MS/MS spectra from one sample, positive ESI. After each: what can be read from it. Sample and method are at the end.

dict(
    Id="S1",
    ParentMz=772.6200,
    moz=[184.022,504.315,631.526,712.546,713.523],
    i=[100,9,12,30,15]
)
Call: Best ion formula, uncertain: C44H87NO7P+. A better scan would help confirm this. RT = 22.9 min

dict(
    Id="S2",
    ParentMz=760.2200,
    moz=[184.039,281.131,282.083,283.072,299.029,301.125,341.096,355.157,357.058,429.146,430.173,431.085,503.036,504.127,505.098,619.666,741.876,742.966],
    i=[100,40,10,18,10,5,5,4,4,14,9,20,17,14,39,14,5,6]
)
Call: Likely siloxane background ion. A better scan would help confirm this. RT = 22.9 min

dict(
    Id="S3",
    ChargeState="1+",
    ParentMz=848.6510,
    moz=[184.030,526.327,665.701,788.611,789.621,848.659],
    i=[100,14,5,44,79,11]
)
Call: Ion formula C50H91NO7P+; adduct and structure open. A better scan would help confirm this. RT = 22.8 min

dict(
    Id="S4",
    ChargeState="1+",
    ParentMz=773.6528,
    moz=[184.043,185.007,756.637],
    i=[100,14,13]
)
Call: A weak lead: PE-Cer 42:1;O2, C44H89N2O6P, [M+H]+. A better scan would help confirm this. RT = 22.9 min

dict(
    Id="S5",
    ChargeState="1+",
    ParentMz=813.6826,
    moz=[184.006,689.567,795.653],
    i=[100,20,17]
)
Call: Ion formula C47H94N2O6P+; adduct and structure open. A better scan would help confirm this. RT = 23.0 min

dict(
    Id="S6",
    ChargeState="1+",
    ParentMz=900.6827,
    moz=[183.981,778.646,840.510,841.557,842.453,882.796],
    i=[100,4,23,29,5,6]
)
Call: Best ion formula, uncertain: C54H95NO7P+. A better scan would help confirm this. Some main peaks are unassigned, so the spectrum may be mixed. RT = 22.9 min

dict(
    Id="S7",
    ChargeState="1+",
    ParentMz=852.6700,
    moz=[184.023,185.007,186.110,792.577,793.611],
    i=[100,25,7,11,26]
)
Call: Best ion formula, uncertain: C50H93NO7P+. The selected precursor is its M+2 isotope peak. RT = 23.0 min

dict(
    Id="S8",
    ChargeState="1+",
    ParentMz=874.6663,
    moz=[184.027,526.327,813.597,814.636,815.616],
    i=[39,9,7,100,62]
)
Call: Best ion formula, uncertain: C52H93NO7P+. A better scan would help confirm this. RT = 23.0 min

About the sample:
Mass spectrometer: LTQ Velos ETD
Run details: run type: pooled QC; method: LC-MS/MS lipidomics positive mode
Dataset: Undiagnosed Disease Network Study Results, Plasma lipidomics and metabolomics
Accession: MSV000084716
